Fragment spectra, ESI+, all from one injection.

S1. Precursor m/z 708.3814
194.1149,202 230.1376,589 309.1791,181[C16H25N2O4+] 433.2438,225 489.2666,195 624.3335,343 625.3415,214[C30H49N4O10+ (loss of C4H5NO)] 654.3508,999[C34H48N5O8+ (loss of 3 H2O)] 655.3568,381 672.3567,435[C34H50N5O9+ (loss of 2 H2O)]
Ion formula probably C34H54N5O11+. Confidence 0.52. Elutes at 248 s.

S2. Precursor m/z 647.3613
86.0966,290[C5H12N+] 173.1276,459[C8H17N2O2+] 201.1224,605[C9H17N2O3+] 203.0655,402 245.1849,143[C12H25N2O3+] 316.1494,490[C13H22N3O6+] 385.1709,999 386.1746,212 403.1821,625[C16H27N4O8+] 498.2558,252
[M+H]+ of C28H50N6O11; a weak lead is CCC(C)C(NC(=O)C(CC(=O)O)NC(=O)C(N)CO)C(=O)NC(CO)C(=O)NC(CC(C)C)C(=O)NC(CC(C)C)C(=O)O or something close to it. Confidence 0.51. Elutes at 249 s.

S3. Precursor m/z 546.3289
141.1014,324[C7H13N2O+] 169.0963,999[C8H13N2O2+] 183.1482,174[C10H19N2O+] 211.1432,366[C11H19N2O2+] 265.1539,203[C14H21N2O3+] 268.1649,457[C13H22N3O3+] 282.1803,395[C14H24N3O3+] 381.2489,129[C19H33N4O4+] 433.2441,342 546.3287,220[C28H44N5O6+ (precursor)]
[M+H]+ of C28H43N5O6; a weak lead is CCC(C)C(N)C(=O)N1CCCC1C(=O)NC(C)C(=O)NC(C(=O)NC(Cc1ccccc1)C(=O)O)C(C)C or something close to it. Likely class: Polypeptides. Confidence 0.52. Elutes at 250 s.
Structure candidates for C28H43N5O6 [M+H]+, most likely first: CCC(C)C(N)C(=O)N1CCCC1C(=O)NC(C)C(=O)NC(C(=O)NC(Cc1ccccc1)C(=O)O)C(C)C (41%) | CC(C)CC(N)C(=O)N1CCCC1C(=O)NC(C)C(=O)NC(C(=O)NC(Cc1ccccc1)C(=O)O)C(C)C (in silico) (4%) | something else (55%)

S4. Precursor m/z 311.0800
92.0497,97[C6H6N+ (*c1ccc(N)cc1)] 108.0439,410[C6H6NO+] 154.0596,118[C6H8N3O2+ (*Nc1cc(OC)nc(OC)n1)] 156.0103,358[C6H6NO2S+ (*S(=O)(=O)c1ccc(N)cc1)] 156.0757,999[C6H10N3O2+ (*Nc1cc(OC)nc(OC)n1)] 173.0569,76 218.0220,91[C6H8N3O4S+ (*S(=O)(=O)Nc1cc(OC)nc(OC)n1)] 230.0798,63 245.1022,95[C12H13N4O2+ (loss of H2O2S)] 311.0800,149[C12H15N4O4S+ (precursor)]
[M+H]+ of C12H14N4O4S, probably Sulfadimethoxine, COc1cc(NS(=O)(=O)c2ccc(N)cc2)nc(OC)n1. Likely class: Benzene and substituted derivatives. Confidence 0.79. Elutes at 264 s.
Structure candidates for C12H14N4O4S [M+H]+, most likely first: Sulfadimethoxine, COc1cc(NS(=O)(=O)c2ccc(N)cc2)nc(OC)n1 (79%) | sulphamoprine, COc1cc(OC)nc(NS(=O)(=O)c2ccc(N)cc2)n1 (9%) | Sulfadoxine, COc1ncnc(NS(=O)(=O)c2ccc(N)cc2)c1OC (5%) | something else (7%)

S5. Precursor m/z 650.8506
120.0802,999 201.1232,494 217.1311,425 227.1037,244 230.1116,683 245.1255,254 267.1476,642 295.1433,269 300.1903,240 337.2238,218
Low-mass fragments fit 120.0802 C8H10N+. No confident formula. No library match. Elutes at 277 s.

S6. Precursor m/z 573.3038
98.9841,31 155.0093,134[C3H8O5P+] 173.0204,22 239.2364,37 261.0369,30 313.2735,999[C19H37O3+] 314.2773,259 315.2777,20 335.0717,33 513.1399,21
Likely the lipid LPI 16:0 (C25H49O12P, [M+H]+). Confidence 0.90. Elutes at 407 s.

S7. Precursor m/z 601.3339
98.9835,43[H4O4P+] 155.0087,185[C3H8O5P+] 173.0219,56 261.0368,56 267.2659,38 335.0690,28 341.3047,999[C21H41O3+] 342.3059,248
Likely the lipid LPI 18:0 (C27H53O12P, [M+H]+). Confidence 0.78. Elutes at 441 s.

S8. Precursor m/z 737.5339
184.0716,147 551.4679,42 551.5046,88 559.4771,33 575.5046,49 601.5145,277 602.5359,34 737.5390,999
A weak lead: PC O-34:6, C42H74NO7P, [M+H]+. The selected precursor is its M+1 isotope peak. Confidence 0.66. Elutes at 596 s.

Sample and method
Source given for the study: food fermentation metagenome
Instrument: maXis
Preparation in this study: Standard ethanol extraction; C18 reversed-phase UHPLC, Bruker maXis Impact QTOF, positive polarity LC-MS/MS.
Run details: food category: Infant_formula_NFS; extract: ethanol; method: C18 RP-UHPLC, positive polarity, maXis Impact
Study: GFOP - Food - Plate18 fermentedLQ
Tags: Global FoodOmics, GFOP, food, fermented, liquid, beverage
Repository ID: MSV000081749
